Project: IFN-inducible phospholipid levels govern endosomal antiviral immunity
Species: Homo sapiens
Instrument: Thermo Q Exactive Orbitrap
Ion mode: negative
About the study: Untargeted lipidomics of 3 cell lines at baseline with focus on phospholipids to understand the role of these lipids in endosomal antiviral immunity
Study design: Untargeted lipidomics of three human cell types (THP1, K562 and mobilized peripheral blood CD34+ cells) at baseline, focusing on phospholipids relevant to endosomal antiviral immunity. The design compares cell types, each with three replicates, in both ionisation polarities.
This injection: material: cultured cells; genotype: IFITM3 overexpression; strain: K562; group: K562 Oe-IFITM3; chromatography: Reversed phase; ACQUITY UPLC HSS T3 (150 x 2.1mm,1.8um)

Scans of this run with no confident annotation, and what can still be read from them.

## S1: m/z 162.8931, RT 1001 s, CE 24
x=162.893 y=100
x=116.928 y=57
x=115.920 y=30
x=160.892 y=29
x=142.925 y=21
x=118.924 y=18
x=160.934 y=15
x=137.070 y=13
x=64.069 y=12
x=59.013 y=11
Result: Likely inorganic or metal-containing ion.

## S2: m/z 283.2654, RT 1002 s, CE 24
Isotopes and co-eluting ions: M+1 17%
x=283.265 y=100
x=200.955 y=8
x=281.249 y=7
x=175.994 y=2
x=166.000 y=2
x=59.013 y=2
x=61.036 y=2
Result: Ion C18H35O2-, likely [M-H]- of C18H36O2; structure open.

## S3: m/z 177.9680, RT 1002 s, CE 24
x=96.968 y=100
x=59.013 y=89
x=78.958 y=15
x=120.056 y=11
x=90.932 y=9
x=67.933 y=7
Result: Likely inorganic or metal-containing ion. The spectrum may be mixed.

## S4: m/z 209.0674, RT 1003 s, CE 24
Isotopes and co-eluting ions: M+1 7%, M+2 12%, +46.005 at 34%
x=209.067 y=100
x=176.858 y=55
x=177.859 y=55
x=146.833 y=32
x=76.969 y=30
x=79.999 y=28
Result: Likely inorganic or metal-containing ion. A better scan would help confirm this.

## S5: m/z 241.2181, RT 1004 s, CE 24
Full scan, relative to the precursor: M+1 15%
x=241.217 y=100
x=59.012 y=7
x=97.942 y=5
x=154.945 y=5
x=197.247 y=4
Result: Tentative composition C15H29O2-. A better scan would help confirm this.

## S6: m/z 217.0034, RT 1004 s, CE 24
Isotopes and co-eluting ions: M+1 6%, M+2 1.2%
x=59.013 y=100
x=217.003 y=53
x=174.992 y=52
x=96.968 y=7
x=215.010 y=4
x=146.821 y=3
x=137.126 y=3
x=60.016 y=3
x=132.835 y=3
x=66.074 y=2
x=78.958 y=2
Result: Tentative formulas, best first: C4H11O6P2- 0.50; C5H5N4O4S- 0.45. Top candidate: [M-H]- of C4H12O6P2. Under C4H11O6P2-: assigned ions: 174.992 C2H9O5P2-, 59.013 C2H3O2-. Losses from the precursor: C2H2O to 174.992.

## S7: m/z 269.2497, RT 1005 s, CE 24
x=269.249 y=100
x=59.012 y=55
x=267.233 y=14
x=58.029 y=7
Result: Tentative composition C17H33O2-. The spectrum may be mixed.
Peak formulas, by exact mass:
  59.012: C2H3O2-
  269.249: C17H33O2- (precursor)

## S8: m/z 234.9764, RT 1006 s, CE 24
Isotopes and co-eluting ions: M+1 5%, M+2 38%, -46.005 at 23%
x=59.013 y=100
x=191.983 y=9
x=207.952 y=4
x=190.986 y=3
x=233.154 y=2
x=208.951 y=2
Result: Tentative formulas, best first: C3H9O8P2- 0.10.

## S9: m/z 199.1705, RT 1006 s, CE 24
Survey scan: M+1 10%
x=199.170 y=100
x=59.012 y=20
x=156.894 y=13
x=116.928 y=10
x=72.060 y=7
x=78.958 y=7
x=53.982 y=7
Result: Tentative composition C12H23O2-. A better scan would help confirm this.

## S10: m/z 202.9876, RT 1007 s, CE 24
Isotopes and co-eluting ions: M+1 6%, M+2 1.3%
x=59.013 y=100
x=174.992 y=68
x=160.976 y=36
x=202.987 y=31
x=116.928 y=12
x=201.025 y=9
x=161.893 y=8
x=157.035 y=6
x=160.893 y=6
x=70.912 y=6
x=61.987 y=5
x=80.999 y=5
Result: Tentative formulas, best first: C3H9O6P2- 0.66; C5H4N2O5P- 0.18. Top candidate: [M-H]- of C3H10O6P2. Under C3H9O6P2-: peaks explained: 174.992 C2H9O5P2-, 160.976 CH7O5P2-, 59.013 C2H3O2-. Losses from the precursor: CO to 174.992, C2H2O to 160.976.

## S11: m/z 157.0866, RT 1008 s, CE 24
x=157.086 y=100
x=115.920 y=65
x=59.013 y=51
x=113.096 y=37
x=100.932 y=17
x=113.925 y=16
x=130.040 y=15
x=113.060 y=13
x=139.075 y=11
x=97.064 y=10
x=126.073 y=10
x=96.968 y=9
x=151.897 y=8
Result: Composition C8H13O3-; not identified further. A better scan would help confirm this. The spectrum may be mixed.

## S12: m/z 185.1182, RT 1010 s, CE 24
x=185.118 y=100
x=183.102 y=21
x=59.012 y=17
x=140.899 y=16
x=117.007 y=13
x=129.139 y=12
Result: Tentative composition C10H17O3-. A better scan would help confirm this. The spectrum may be mixed.

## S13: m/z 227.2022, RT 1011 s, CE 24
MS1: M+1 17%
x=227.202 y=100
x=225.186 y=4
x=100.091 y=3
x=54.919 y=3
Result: Tentative composition C14H27O2-.

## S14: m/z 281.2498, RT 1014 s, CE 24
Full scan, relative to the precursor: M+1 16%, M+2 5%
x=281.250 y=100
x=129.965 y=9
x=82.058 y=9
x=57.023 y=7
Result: Tentative composition C18H33O2-. A better scan would help confirm this.

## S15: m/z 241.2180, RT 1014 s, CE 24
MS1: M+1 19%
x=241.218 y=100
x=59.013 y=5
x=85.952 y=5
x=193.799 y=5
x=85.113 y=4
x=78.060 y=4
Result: Tentative composition C15H29O2-. A better scan would help confirm this.

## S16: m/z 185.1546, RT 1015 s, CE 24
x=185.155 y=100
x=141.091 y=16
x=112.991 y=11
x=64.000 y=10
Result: Tentative composition C11H21O2-. The spectrum may be mixed.

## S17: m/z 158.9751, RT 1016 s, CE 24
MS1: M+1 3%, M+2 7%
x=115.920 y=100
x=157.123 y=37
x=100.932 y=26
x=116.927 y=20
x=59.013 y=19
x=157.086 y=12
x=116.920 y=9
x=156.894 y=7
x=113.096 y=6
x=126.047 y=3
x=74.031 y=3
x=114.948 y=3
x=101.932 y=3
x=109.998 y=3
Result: Likely inorganic or metal-containing ion.

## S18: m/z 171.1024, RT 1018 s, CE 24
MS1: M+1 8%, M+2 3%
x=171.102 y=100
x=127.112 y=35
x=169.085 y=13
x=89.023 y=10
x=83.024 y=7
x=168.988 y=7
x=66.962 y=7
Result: Tentative composition C9H15O3-. A better scan would help confirm this.

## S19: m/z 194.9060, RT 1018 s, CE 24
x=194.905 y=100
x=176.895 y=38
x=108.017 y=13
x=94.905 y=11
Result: Likely inorganic or metal-containing ion. A better scan would help confirm this.

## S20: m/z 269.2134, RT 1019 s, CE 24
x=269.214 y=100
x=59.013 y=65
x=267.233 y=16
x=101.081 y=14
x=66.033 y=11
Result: Tentative composition C16H29O3-. A better scan would help confirm this. The spectrum may be mixed.
Peak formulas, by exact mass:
  59.013: C2H3O2-
  269.214: C16H29O3- (precursor)

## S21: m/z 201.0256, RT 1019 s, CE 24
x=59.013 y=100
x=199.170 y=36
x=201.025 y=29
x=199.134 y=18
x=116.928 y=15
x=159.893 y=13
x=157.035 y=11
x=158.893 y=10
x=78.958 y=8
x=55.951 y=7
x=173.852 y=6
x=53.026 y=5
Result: Losses from the precursor: CO2 to 157.035.

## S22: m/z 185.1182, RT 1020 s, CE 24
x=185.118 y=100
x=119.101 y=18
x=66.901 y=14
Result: Tentative composition C10H17O3-. A better scan would help confirm this. The spectrum may be mixed.
